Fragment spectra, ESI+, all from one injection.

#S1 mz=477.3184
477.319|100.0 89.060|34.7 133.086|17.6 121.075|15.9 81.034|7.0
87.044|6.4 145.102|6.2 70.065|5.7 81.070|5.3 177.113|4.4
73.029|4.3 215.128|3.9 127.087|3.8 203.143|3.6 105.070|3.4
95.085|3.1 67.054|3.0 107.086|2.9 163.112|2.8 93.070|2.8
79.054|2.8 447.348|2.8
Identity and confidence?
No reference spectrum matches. No formula scored well. By mass alone: 163.112 C11H15O+, 145.102 C11H13+, 127.087 C6H11N2O+, 121.075 C7H9N2+, 107.086 C8H11+, 105.070 C8H9+, 95.085 C7H11+, 93.070 C7H9+, 89.060 C4H9O2+, 87.044 C4H7O2+, 81.070 C6H9+, 81.034 C5H5O+, 79.054 C6H7+, 73.029 C3H5O2+, 70.065 C4H8N+, 67.054 C5H7+. Often a marker: 89.060 (polyethylene glycol unit), 70.065 (proline immonium); isomers are possible. Retention 4.4 min.

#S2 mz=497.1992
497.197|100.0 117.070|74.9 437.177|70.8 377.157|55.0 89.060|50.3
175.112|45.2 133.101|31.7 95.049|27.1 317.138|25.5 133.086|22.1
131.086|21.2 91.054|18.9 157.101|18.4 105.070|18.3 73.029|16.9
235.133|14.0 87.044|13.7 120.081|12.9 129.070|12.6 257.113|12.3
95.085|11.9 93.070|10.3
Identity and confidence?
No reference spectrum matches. Ranked ion formulas (unconfirmed): C19H33N2O13+ (score 0.23, explains 100%). Mass differences fit C6H12O6 to 317.138. By mass alone: 157.101 C12H13+, 131.086 C10H11+, 129.070 C10H9+, 120.081 C8H10N+, 117.070 C9H9+, 105.070 C8H9+, 95.085 C7H11+, 95.049 C6H7O+, 93.070 C7H9+, 91.054 C7H7+, 89.060 C4H9O2+, 87.044 C4H7O2+, 73.029 C3H5O2+. Often a marker: 120.081 (phenylalanine immonium), 91.054 (benzyl or tropylium), 89.060 (polyethylene glycol unit); isomers are possible. Retention 4.4 min.

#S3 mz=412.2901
59.050|100.0[C3H7O+] 117.091|34.1[C6H13O2+] 87.044|26.7[C4H7O2+] 95.086|9.8[C7H11+] 175.133|9.6[C9H19O3+]
57.034|6.3[C3H5O+] 353.194|2.9 67.055|2.6 115.075|2.6 89.060|2.4
233.174|2.2 81.070|2.0
Identity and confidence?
Ion formula probably C19H42NO8+. Retention 4.4 min.
Possible structures for C19H38O8 [M+NH4]+ (probability): CC(COC(C)COC(C)COC(C)COC(C)COC(C)CO)OC=O (in silico) 0.10 | CC(O)COC(C)COC(C)COC(C)COC(C)COC(C)COC=O (in silico) 0.06 | not listed 0.84

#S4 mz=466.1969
466.196|100.0[C25H28N3O6+ precursor] 89.060|59.2 133.086|29.8 304.117|26.0[C16H18NO5+] 163.087|25.3[C9H11N2O+]
227.200|25.1 285.123|24.0[C16H17N2O3+] 87.044|23.0[C4H7O2+] 295.163|20.9 73.029|20.4[C3H5O2+]
406.177|19.4[C23H24N3O4+] 317.177|16.1[C22H23NO+•] 81.070|15.8[C6H9+] 121.101|11.4[C9H13+] 297.122|10.7[C17H17N2O3+]
95.086|10.0[C7H11+] 79.054|9.8[C6H7+] 93.070|9.7[C7H9+] 107.085|9.1[C8H11+] 133.101|7.2
115.075|5.8[C6H11O2+] 319.129|5.7[C16H19N2O5+]
What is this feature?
Ion formula probably C25H28N3O6+. A better scan would help confirm this. Retention 4.4 min.

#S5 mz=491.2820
491.282|100.0[C22H44NaO10+ precursor] 235.133|26.0[C14H19O3+] 89.060|25.1[C4H9O2+] 175.112|18.1[C12H15O+] 393.210|13.0[C16H34NaO9+]
411.221|12.6[C18H35O10+] 133.086|12.1 133.101|10.5 117.070|10.2[C9H9+] 199.147|10.2[C15H19+]
81.070|10.0[C6H9+] 87.044|8.4[C4H7O2+] 73.029|7.1[C3H5O2+] 131.085|6.2[C10H11+] 157.101|6.0[C12H13+]
95.086|5.8[C7H11+] 91.054|5.8[C7H7+] 107.086|5.4[C8H11+] 105.070|5.3[C8H9+] 403.144|4.7
119.086|4.4[C9H11+] 295.152|4.3
Which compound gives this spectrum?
Likely formula C22H44O10 ([M+Na]+, ion C22H44NaO10+). Another ion of the same compound would help confirm this. Retention 4.5 min.

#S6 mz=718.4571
199.133|100.0[C11H19O3+] 89.060|25.0[C4H9O2+] 133.086|12.9 109.101|7.6[C8H13+] 67.055|7.0[C5H7+]
73.029|6.8[C3H5O2+] 81.034|6.1[C5H5O+] 83.049|4.1[C5H7O+] 87.044|4.0[C4H7O2+] 79.054|4.0[C6H7+]
200.136|3.8 177.112|3.1 81.070|2.9 93.070|2.9 95.049|2.9
91.054|2.8 131.086|2.6 95.086|2.5 105.070|2.4 119.086|2.1
Best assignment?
Likely formula C33H64O15 ([M+NH4]+, ion C33H68NO15+). Retention 4.4 min.

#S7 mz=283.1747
89.060|100.0[C4H9O2+ from *CCOCCO] 133.086|41.2 223.131|36.7 167.068|13.9 177.112|7.7[C8H17O4+ from *CCOCCOCCOCCO]
83.086|7.3[C6H11+] 69.070|7.1[C5H9+] 81.070|7.1[C6H9+] 95.086|5.8[C7H11+] 57.070|5.7[C4H9+]
135.117|5.6[C10H15+] 93.070|4.6[C7H9+] 109.101|4.4[C8H13+] 71.086|4.3[C5H11+] 97.101|3.9
107.085|3.8 247.243|3.8 85.101|3.5 55.055|3.5 121.101|3.4
239.149|3.4 149.133|3.2
Best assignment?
[M+H]+ of C12H26O7, probably Hexaethylene glycol, OCCOCCOCCOCCOCCOCCO. Retention 4.4 min.
Possible structures for C12H26O7 [M+H]+ (probability): Hexaethylene glycol, OCCOCCOCCOCCOCCOCCO 0.78 | not listed 0.22

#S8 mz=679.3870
89.060|100.0[C4H9O2+] 133.086|55.6 679.388|45.4[C31H60NaO14+ precursor] 87.044|30.5[C4H7O2+] 73.029|26.3[C3H5O2+]
81.034|16.8[C5H5O+] 177.112|16.7[C8H17O4+] 79.054|15.2[C6H7+] 102.068|12.5 83.049|10.4[C5H7O+]
95.049|9.2[C6H7O+] 80.054|9.0 81.070|8.7[C6H9+] 91.054|8.3[C7H7+] 105.070|8.2[C8H9+]
73.065|8.0[C4H9O+] 131.086|7.6[C10H11+] 93.070|7.5[C7H9+] 67.055|6.6[C5H7+] 221.138|6.5[C10H21O5+]
447.346|6.4 124.081|6.3
What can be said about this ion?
Ion formula probably C31H60NaO14+. Another ion of the same compound would help confirm this. Retention 4.4 min.

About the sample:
Organism or sample type: Homo sapiens
Instrument: Q Exactive
Study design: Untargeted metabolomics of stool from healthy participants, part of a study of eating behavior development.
Method: C18 RP-UHPLC, Q Exactive, positive mode
Material: stool
Extract: ethanol-water (9:1)
Clinical group: healthy
Project: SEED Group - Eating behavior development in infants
